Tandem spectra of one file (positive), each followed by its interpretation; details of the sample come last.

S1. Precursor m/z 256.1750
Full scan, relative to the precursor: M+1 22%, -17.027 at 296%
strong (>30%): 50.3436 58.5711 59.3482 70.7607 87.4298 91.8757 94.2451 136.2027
Ion formula C10H26NO6+; adduct and structure open. Another ion of the same compound would help confirm this. Much of the strong signal is not assigned to this ion. tR 12.2 min. Energy setting: 50.

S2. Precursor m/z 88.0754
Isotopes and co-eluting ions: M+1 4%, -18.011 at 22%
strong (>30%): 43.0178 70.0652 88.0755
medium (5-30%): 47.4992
C4H10NO+; most likely C4H9NO as [M+H]+. No structure assigned. tR 12.2 min. Energy setting: 50.
Candidates for C4H9NO [M+H]+, with the chance of each: Dimethylacetamide, CC(=O)N(C)C (12%) | 3-aminobutan-2-one, CC(=O)C(C)N (7%) | pyrrolidin-3-ol, OC1CCNC1 (4%) | 2-(1-Aziridinyl)ethanol, OCCN1CC1 (3%) | none of these (74%)
Assigned peaks: 43.0178 C2H3O+ (C2H7N lost) | 70.0652 C4H8N+ (H2O lost) | 88.0755 C4H10NO+ (precursor)

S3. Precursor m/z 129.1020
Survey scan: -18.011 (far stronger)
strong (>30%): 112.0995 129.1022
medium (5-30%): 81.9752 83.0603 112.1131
C6H13N2O+; most likely C6H12N2O as [M+H]+. No structure assigned. tR 12.2 min. Energy setting: 50.
Candidates for C6H12N2O [M+H]+, with the chance of each: N-(3,4,5,6-tetrahydro-2H-azepin-7-yl)hydroxylamine, ONC1=NCCCCC1 (10%) | none of these (90%)
Assigned peaks: 83.0603 C4H7N2+ (C2H6O lost) | 129.1022 C6H13N2O+ (precursor)

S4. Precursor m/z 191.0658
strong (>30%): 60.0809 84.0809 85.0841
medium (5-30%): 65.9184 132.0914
C6H11N2O5+; most likely C6H10N2O5 as [M+H]+. No structure assigned. The spectrum may be mixed. tR 12.2 min. Energy setting: 50.
Candidates for C6H10N2O5 [M+H]+, with the chance of each: Glycyl-dl-aspartic acid, NCC(=O)NC(CC(=O)O)C(=O)O (46%) | none of these (54%)
Assigned peaks: 60.0809 C3H10N+ | 84.0809 C5H10N+

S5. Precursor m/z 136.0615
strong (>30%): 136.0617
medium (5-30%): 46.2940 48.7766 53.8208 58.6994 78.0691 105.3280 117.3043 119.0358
Ion formula C5H6N5+; adduct and structure open. A better scan would help confirm this. tR 12.2 min. Energy setting: 50.

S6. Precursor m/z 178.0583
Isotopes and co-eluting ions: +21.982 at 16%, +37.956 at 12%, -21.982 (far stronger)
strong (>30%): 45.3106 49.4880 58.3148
Ion formula C6H9N3NaO2+; adduct and structure open. Another ion of the same compound would help confirm this. Much of the strong signal is not assigned to this ion. tR 12.2 min. Energy setting: 50.

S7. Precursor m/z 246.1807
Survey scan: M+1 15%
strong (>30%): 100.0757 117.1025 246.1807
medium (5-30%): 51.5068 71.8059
Ion formula C11H24N3O3+; adduct and structure open. tR 12.2 min. Energy setting: 50.
Assigned peaks: 100.0757 C5H10NO+ | 117.1025 C5H13N2O+ | 246.1807 C11H24N3O3+ (precursor)

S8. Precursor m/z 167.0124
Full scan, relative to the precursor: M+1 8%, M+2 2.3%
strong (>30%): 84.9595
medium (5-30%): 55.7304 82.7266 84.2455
Probably not a sample metabolite as such: calcium adduct ion, CaC5H7N2O2+. A better scan would help confirm this. tR 12.3 min. Energy setting: 50.

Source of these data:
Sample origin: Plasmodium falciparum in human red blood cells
Mass spectrometer: Thermo Orbitrap Exploris 240
This injection: health: infected; treatment: vehicle (DMSO); time: 8 h; strain: PfD7-GFP; material: red blood cells; chromatography: HILIC; Atlantis Premier BEH Z-HILIC (100 x 2.1mm, 1.7um)
Title: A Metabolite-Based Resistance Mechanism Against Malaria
